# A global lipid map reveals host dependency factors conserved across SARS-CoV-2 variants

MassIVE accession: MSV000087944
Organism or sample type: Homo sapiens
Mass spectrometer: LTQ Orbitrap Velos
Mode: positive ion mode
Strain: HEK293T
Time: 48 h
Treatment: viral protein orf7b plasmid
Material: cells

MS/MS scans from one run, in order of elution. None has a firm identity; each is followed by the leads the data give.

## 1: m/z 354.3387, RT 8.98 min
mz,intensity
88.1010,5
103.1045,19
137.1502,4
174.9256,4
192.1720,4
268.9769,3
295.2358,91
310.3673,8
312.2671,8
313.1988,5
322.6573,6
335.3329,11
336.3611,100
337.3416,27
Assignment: Tentative composition C22H44NO2+. Some main peaks are unassigned, so the spectrum may be mixed.

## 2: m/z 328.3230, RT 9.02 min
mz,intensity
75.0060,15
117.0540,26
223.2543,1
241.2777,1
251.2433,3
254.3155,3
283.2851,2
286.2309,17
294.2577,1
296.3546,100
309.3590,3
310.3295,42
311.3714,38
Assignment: Tentative composition C20H42NO2+. Some main peaks are unassigned, so the spectrum may be mixed.

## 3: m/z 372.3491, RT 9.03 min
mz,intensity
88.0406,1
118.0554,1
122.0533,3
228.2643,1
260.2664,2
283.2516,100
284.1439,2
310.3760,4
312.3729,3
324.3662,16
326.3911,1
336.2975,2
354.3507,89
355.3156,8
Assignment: Tentative composition C22H46NO3+. Some main peaks are unassigned, so the spectrum may be mixed.

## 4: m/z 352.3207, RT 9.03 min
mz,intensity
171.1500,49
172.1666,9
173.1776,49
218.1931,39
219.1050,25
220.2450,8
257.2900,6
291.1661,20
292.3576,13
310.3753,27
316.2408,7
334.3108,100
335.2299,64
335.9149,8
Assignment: Tentative composition C20H43NNaO2+. This ion alone may not settle the call. Some main peaks are unassigned, so the spectrum may be mixed.

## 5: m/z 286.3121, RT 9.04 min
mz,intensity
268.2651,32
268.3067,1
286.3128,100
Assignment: Tentative composition C18H40NO+. A better scan would help confirm this.

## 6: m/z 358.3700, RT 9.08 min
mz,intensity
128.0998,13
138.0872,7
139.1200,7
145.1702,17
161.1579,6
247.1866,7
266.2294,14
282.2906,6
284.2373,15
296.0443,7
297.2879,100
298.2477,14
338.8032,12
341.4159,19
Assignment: Tentative composition C22H48NO2+.

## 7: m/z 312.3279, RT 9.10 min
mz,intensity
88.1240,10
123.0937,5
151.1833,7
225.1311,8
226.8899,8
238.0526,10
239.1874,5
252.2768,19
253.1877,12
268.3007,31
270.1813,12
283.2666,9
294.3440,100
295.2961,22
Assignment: Tentative composition C20H42NO+. Some main peaks are unassigned, so the spectrum may be mixed.

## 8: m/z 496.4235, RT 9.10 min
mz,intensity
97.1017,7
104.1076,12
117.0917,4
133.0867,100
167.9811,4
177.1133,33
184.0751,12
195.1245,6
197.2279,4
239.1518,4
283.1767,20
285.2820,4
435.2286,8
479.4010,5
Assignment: [M+NH4]+ of C26H54O7; a weak lead is 3,6,9,12,15,18-Hexaoxadotriacontan-1-ol, CCCCCCCCCCCCCCOCCOCCOCCOCCOCCOCCO or something close to it. Class: Organooxygen compounds.
Possible structures for C26H54O7 [M+NH4]+ (probability): 3,6,9,12,15,18-Hexaoxadotriacontan-1-ol, CCCCCCCCCCCCCCOCCOCCOCCOCCOCCOCCO 0.41 | CCCCCCCCCCCCC(C)OCCOCCOCCOCCOCCOCCO (in silico) 0.07 | something else 0.52
Peaks: 97.1017: C7H13+ | 117.0917: C6H13O2+ | 195.1245: C8H19O5+ | 283.1767: C12H27O7+

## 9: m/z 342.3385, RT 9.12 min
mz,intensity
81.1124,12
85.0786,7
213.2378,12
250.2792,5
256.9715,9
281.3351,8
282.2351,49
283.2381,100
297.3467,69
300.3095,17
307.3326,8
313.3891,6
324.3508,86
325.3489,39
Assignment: Tentative composition C21H44NO2+. Some main peaks are unassigned, so the spectrum may be mixed.

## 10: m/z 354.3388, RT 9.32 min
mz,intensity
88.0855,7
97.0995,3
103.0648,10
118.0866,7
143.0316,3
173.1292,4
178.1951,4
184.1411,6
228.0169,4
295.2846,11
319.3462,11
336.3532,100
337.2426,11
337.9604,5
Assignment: Tentative composition C22H44NO2+. A better scan would help confirm this. Some main peaks are unassigned, so the spectrum may be mixed.

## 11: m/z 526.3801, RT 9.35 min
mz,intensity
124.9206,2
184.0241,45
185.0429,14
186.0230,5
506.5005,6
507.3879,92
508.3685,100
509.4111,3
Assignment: Tentative composition C26H55NO7P+. What was isolated is the M+2 isotope of that ion.

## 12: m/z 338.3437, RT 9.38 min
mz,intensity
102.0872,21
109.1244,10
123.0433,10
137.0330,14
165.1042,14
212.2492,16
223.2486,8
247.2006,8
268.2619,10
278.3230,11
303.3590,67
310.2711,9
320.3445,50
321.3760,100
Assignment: Tentative composition C22H44NO+. A better scan would help confirm this. Some main peaks are unassigned, so the spectrum may be mixed.

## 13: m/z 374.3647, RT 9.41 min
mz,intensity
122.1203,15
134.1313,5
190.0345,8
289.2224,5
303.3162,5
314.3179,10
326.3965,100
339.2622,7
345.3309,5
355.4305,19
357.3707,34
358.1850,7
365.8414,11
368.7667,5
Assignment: Tentative composition C22H48NO3+. A better scan would help confirm this. Some main peaks are unassigned, so the spectrum may be mixed.

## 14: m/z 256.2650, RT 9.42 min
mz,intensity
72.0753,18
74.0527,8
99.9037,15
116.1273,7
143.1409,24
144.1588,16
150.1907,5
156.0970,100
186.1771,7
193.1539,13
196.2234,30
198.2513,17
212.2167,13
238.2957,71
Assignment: Tentative composition C16H34NO+. Some main peaks are unassigned, so the spectrum may be mixed.

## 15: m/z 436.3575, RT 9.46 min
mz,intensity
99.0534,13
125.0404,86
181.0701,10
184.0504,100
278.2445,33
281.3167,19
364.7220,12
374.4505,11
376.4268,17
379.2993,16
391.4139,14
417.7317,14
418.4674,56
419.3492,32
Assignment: Tentative composition C23H51NO4P+. A better scan would help confirm this.
